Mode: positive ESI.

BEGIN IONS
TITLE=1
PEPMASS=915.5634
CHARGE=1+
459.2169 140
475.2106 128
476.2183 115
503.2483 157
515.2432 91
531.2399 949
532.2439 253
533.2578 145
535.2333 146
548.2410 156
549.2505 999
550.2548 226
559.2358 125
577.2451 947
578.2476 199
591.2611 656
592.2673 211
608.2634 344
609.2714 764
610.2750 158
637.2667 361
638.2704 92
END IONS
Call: Unknown. tR 10.2 min.

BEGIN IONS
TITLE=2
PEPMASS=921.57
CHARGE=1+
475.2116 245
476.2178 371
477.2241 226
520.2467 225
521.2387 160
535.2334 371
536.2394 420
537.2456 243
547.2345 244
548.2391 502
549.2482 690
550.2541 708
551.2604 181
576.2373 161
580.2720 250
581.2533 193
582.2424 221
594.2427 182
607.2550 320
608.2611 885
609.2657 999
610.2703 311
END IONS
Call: Unassigned. tR 10.2 min.

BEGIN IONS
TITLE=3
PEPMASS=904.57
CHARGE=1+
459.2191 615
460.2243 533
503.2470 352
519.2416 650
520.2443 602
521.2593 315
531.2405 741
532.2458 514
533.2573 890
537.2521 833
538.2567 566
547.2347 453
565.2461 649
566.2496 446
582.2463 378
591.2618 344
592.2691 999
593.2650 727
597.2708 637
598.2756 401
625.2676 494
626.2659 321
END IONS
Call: Tentative composition C55H75N4O7+. What was isolated is the M+1 isotope of that ion. tR 10.2 min.

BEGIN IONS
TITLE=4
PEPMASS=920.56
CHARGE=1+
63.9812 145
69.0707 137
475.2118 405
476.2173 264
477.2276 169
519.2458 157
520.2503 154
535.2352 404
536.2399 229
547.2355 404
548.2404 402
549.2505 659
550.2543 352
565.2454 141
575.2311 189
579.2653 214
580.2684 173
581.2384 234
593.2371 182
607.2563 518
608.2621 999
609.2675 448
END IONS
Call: Ion C55H75N4O8+, likely [M+H]+ of C55H74N4O8; structure open. What was isolated is the M+1 isotope of that ion. tR 10.2 min.

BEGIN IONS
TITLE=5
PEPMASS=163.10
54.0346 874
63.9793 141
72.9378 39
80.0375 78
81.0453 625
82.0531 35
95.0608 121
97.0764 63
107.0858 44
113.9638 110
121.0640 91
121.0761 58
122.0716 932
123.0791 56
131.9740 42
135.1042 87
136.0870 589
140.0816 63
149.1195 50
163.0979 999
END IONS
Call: Fragments with one fitting formula: 122.0716 C6H8N3+, 95.0608 C5H7N2+, 81.0453 C4H5N2+. tR 10.2 min.

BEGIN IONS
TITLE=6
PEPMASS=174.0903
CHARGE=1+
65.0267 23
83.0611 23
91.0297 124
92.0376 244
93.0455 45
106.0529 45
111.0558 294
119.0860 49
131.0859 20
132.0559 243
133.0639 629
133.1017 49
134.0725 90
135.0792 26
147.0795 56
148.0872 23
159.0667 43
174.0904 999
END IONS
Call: Fragments with one fitting formula: 159.0667 C8H7N4+, 132.0559 C7H6N3+, 119.0860 C9H11+. tR 10.3 min.

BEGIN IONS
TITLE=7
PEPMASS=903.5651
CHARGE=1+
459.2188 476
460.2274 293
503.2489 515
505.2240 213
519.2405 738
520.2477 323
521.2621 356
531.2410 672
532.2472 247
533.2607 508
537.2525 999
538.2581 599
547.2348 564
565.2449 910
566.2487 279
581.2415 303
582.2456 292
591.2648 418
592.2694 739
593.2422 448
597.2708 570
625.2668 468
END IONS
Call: Not annotated. tR 10.3 min.

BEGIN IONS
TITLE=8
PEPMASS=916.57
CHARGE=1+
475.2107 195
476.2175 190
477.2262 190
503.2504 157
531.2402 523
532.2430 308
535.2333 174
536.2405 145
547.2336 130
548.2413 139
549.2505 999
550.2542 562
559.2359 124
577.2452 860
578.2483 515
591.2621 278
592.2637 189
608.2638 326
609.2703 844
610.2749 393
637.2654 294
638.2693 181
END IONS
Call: Unknown. tR 10.3 min.

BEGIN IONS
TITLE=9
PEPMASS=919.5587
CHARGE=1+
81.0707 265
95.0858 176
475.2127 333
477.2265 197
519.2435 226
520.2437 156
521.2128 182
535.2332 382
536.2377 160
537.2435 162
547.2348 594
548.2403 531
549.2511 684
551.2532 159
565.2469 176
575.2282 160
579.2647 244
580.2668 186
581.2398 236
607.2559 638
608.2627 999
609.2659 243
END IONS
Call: Fragments with one fitting formula: 95.0858 C7H11+, 81.0707 C6H9+. tR 10.3 min.

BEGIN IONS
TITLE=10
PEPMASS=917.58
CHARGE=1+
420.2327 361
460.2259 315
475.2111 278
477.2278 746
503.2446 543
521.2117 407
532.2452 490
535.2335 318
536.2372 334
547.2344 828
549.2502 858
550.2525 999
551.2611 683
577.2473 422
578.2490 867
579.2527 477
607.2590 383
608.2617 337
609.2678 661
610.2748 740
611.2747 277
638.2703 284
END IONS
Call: Unknown. tR 10.3 min.

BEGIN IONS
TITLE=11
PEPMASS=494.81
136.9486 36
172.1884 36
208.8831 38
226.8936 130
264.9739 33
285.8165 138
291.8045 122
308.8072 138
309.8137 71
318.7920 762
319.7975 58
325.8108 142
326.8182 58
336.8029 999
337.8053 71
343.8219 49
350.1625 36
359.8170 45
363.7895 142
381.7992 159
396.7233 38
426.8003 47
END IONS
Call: Likely inorganic or metal-containing ion. tR 10.3 min.

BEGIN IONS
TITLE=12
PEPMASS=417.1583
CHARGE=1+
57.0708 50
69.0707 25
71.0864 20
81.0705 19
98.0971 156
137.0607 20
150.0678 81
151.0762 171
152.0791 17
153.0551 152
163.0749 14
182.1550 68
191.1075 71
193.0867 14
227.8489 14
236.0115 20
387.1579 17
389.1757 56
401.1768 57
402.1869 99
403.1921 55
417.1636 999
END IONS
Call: Fragments with one fitting formula: 153.0551 C8H9O3+, 151.0762 C9H11O2+, 98.0971 C6H12N+, 81.0705 C6H9+. tR 10.3 min.

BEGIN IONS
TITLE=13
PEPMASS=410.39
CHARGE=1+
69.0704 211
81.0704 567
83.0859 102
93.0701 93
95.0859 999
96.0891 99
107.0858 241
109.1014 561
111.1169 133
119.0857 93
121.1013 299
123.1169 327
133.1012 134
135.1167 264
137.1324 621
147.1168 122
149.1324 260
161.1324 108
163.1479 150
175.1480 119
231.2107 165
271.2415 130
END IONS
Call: Fragments with one fitting formula: 163.1479 C12H19+, 161.1324 C12H17+, 149.1324 C11H17+, 137.1324 C10H17+, 123.1169 C9H15+, 119.0857 C9H11+, 111.1169 C8H15+, 109.1014 C8H13+, 107.0858 C8H11+, 95.0859 C7H11+, 93.0701 C7H9+, 83.0859 C6H11+, 81.0704 C6H9+, 69.0704 C5H9+. tR 10.3 min.

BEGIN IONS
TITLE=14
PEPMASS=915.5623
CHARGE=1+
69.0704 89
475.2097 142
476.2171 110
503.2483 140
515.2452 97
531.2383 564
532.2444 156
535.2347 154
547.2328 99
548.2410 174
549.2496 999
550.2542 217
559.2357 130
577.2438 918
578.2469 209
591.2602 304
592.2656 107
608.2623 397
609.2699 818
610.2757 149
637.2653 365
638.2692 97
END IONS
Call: Fragments with one fitting formula: 69.0704 C5H9+. tR 10.3 min.

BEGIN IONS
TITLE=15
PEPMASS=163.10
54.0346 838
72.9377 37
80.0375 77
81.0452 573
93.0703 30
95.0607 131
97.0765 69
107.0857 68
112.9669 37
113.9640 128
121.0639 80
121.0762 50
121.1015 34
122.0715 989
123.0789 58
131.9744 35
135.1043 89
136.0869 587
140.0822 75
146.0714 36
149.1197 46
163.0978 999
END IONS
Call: Fragments with one fitting formula: 122.0715 C6H8N3+, 121.0762 C7H9N2+, 107.0857 C8H11+, 95.0607 C5H7N2+, 81.0452 C4H5N2+, 54.0346 C3H4N+. tR 10.3 min.

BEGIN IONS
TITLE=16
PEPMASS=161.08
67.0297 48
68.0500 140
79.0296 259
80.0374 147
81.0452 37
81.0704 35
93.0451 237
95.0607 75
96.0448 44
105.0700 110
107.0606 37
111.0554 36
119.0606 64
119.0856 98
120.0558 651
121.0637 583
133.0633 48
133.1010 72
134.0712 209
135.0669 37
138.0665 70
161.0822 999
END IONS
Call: Fragments with one fitting formula: 107.0606 C6H7N2+, 96.0448 C5H6NO+, 95.0607 C5H7N2+, 93.0451 C5H5N2+, 81.0704 C6H9+, 81.0452 C4H5N2+, 79.0296 C4H3N2+, 68.0500 C4H6N+, 67.0297 C3H3N2+. tR 10.3 min.

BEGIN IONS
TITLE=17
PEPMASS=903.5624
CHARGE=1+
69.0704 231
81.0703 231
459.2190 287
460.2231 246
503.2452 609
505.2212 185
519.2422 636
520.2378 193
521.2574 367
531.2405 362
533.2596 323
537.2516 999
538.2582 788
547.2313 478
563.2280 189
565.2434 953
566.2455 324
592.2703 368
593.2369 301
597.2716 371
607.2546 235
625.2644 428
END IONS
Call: Fragments with one fitting formula: 81.0703 C6H9+, 69.0704 C5H9+. tR 10.3 min.

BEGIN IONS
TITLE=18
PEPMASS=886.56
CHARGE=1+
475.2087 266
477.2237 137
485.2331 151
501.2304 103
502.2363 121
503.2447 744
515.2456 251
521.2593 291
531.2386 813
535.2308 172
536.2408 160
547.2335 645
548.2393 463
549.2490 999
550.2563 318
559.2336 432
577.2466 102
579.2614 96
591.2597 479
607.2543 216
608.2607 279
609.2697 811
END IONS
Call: Tentative composition C55H73N4O6+. What was isolated is the M+1 isotope of that ion. tR 10.3 min.

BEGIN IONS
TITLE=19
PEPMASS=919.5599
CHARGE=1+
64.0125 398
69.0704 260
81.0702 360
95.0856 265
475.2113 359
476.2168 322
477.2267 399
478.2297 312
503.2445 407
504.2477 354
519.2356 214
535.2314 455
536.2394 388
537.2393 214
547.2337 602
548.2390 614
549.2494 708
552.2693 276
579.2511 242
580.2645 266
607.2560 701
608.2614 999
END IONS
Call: Fragments with one fitting formula: 95.0856 C7H11+, 81.0702 C6H9+, 69.0704 C5H9+. tR 10.3 min.

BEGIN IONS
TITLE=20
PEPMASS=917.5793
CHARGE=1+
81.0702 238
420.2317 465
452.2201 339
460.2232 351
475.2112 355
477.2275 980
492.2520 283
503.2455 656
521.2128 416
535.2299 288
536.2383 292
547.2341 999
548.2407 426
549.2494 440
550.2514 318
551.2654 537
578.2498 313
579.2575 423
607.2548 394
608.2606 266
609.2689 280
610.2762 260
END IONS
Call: Fragments with one fitting formula: 81.0702 C6H9+. tR 10.3 min.

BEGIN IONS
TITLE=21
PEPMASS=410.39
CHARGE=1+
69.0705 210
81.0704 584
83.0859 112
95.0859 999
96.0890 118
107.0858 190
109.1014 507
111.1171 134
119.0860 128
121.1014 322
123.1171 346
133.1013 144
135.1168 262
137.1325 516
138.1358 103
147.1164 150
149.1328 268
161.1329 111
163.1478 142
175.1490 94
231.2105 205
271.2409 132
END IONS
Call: Fragments with one fitting formula: 163.1478 C12H19+, 161.1329 C12H17+, 149.1328 C11H17+, 137.1325 C10H17+, 123.1171 C9H15+, 119.0860 C9H11+, 111.1171 C8H15+, 109.1014 C8H13+, 107.0858 C8H11+, 95.0859 C7H11+, 83.0859 C6H11+, 81.0704 C6H9+, 69.0705 C5H9+. tR 10.4 min.

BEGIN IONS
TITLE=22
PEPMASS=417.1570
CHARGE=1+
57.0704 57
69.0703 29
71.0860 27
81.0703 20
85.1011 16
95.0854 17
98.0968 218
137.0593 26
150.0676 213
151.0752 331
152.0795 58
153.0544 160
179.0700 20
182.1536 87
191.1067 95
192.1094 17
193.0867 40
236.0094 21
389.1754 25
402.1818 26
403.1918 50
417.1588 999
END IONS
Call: Fragments with one fitting formula: 98.0968 C6H12N+, 95.0854 C7H11+, 81.0703 C6H9+, 71.0860 C5H11+, 69.0703 C5H9+, 57.0704 C4H9+. tR 10.4 min.

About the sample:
Source: Euphorbiaceae
Acquired on: Q-Exactive Plus
Preparation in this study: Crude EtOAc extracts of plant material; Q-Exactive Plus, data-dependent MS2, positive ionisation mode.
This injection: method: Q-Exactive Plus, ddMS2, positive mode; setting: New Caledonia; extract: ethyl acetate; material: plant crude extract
Study: New Caledonian Euphorbiaceae part1
Keywords: euphorbiaceae, new-caledonia
